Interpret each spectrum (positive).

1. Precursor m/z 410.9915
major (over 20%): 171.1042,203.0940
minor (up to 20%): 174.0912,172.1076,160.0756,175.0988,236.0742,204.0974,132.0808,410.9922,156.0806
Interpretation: Best ion formula, uncertain: C14H15Cl3N3O3S+. What was isolated is the M+1 isotope of that ion. RT = 1030 s

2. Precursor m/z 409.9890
major (over 20%): 171.1041,203.0939,409.9891 [C14H15Cl3N3O3S+ precursor],174.0912
minor (up to 20%): 160.0756 [C10H10NO+],172.1076,236.0738,175.0989,132.0807 [C9H10N+],394.9656,156.0805,170.0965
Interpretation: Ion C14H15Cl3N3O3S+, likely [M+H]+ of C14H14Cl3N3O3S; structure open. RT = 1031 s.
Chance of each structure for C14H14Cl3N3O3S [M+H]+: CN(C)c1cccc2c(S(=O)(=O)NNC(=O)C(Cl)(Cl)Cl)cccc12 (in silico), p=0.20 | not listed, p=0.80

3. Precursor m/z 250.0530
major (over 20%): 250.0530 [C12H12NO3S+ precursor],235.0296,171.0678,203.0576
minor (up to 20%): 204.0469 [C11H10NOS+ (CH2O2 lost)],205.0549,236.0324,236.0609,217.0734,186.0889,157.0885,185.0836
Interpretation: Ion C12H12NO3S+, likely [M+H]+ of C12H11NO3S; structure open. RT = 1069 s

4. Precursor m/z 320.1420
major (over 20%): 236.0740,320.1426 [C16H22N3O2S+ precursor],171.1041
minor (up to 20%): 221.0504,203.0941,237.0768,305.1193,174.0914,186.1152,157.0886,172.0756 [C11H10NO+],170.0965 [C12H12N+]
Interpretation: Ion C16H22N3O2S+, likely [M+H]+ of C16H21N3O2S; structure open. Class: Naphthalenes. RT = 1072 s.
Chance of each structure for C16H21N3O2S [M+H]+: N,N-dimethyl-5-piperazin-1-ylsulfonylnaphthalen-1-amine, CN(C)c1cccc2c(S(=O)(=O)N3CCNCC3)cccc12, p=0.14 | CCC(C)=NNS(=O)(=O)c1cccc2c(N(C)C)cccc12 (in silico), p=0.03 | not listed, p=0.83

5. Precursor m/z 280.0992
major (over 20%): 263.0973,218.0634 [C12H12NOS+ (C2H6O2 lost)],219.0710
minor (up to 20%): 234.0584 [C12H12NO2S+ (C2H6O lost)],264.1002,174.0138,186.0911 [C12H12NO+ (C2H6O2S lost)],170.0960 [C12H12N+],220.0741
Interpretation: Ion C14H18NO3S+, likely [M+H]+ of C14H17NO3S; structure open. Class: Naphthalenes. RT = 1088 s

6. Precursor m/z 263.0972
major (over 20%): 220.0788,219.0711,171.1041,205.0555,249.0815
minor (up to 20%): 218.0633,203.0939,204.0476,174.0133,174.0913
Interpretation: Probably not a sample metabolite as such: calcium adduct ion, CaC16H17N+. RT = 1091 s

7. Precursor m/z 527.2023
major (over 20%): 264.1051,220.0789 [C12H14NOS+]
minor (up to 20%): 171.1041,219.0712 [C9H15O4S+],205.0553 [C8H13O4S+],249.0815,265.1080,221.0817
Interpretation: Best ion formula, uncertain: C28H35N2O4S2+. RT = 1094 s

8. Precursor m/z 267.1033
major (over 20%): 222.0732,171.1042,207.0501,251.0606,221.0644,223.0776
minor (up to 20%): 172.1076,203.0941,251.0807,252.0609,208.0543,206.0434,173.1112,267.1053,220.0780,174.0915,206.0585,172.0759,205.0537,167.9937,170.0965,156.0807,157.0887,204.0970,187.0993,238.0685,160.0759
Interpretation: Best ion formula, uncertain: C15H12FN4+. RT = 1096 s

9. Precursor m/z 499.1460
major (over 20%): 236.0738,171.1042,235.0661 [C10H11N4OS+]
minor (up to 20%): 265.0879,203.0940,170.0964 [C12H12N+],218.0635 [C12H12NOS+],221.0503 [C9H9N4OS+],174.0912,186.0910 [C12H12NO+],174.0132,237.0770,219.0701,263.0966,234.0575,160.0760 [C10H10NO+]
Interpretation: Best ion formula, uncertain: C24H27N4O4S2+. RT = 1125 s

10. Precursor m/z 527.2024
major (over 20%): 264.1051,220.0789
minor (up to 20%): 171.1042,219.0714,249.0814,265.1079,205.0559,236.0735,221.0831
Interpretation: Best ion formula, uncertain: C28H35N2O4S2+. RT = 1133 s

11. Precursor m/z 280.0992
major (over 20%): 263.0973,218.0633 [C12H12NOS+ (C2H6O2 lost)],219.0711
minor (up to 20%): 264.0999,234.0575 [C12H12NO2S+ (C2H6O lost)],174.0131,186.0914
Interpretation: Ion C14H18NO3S+, likely [M+H]+ of C14H17NO3S; structure open. Class: Naphthalenes. RT = 1134 s

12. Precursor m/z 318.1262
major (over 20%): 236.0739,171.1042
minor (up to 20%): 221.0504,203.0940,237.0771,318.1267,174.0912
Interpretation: Ion C16H20N3O2S+, likely [M+H]+ of C16H19N3O2S; structure open. Class: Naphthalenes. A better scan would help confirm this. RT = 1140 s

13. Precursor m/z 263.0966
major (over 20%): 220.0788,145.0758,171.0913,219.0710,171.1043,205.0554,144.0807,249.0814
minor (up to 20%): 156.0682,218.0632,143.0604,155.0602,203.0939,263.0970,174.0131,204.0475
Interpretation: Candidate ion formulas, none certain: C12H15N4OS+, score 0.29. RT = 1161 s

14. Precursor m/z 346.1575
major (over 20%): 346.1580 [C18H24N3O2S+ precursor],171.1041
minor (up to 20%): 170.0963 [C12H12N+],203.0937,174.0912,331.1347,235.0660,219.0716,160.0758 [C10H10NO+],252.1491 [C16H18N3+ (C2H6O2S lost)],236.0739,210.1150,234.0577 [C12H12NO2S+],186.0912 [C12H12NO+],267.1717,157.0887,172.1081,202.0860 [C12H12NO2+]
Interpretation: Ion C18H24N3O2S+, likely [M+H]+ of C18H23N3O2S; structure open. RT = 1178 s

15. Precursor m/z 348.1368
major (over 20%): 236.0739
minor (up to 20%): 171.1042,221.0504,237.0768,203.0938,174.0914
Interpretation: Ion C17H22N3O3S+, likely [M+H]+ of C17H21N3O3S; structure open. RT = 1179 s

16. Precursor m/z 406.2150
major (over 20%): 171.1041,170.0963 [C12H12N+],236.0740,141.1386 [C8H17N2+],174.0912,250.0768,155.1542 [C9H19N2+],172.1118 [C12H14N+],55.0550 [C4H7+],218.0630,234.0580 [C12H12NO2S+]
minor (up to 20%): 252.0690 [C12H14NO3S+],96.0811 [C6H10N+],97.1016 [C7H13+],202.0867 [C12H12NO2+],71.0611 [C3H7N2+],185.1072 [C12H13N2+],69.0704 [C5H9+],124.1122 [C8H14N+],153.1389 [C9H17N2+],186.0907 [C12H12NO+],174.0134,237.0761,146.0958 [C10H12N+]
Interpretation: Ion C21H32N3O3S+, likely [M+H]+ of C21H31N3O3S; structure open. RT = 1206 s

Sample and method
Source given for the study: environmental samples
Method: carbonyl derivatization
Dataset: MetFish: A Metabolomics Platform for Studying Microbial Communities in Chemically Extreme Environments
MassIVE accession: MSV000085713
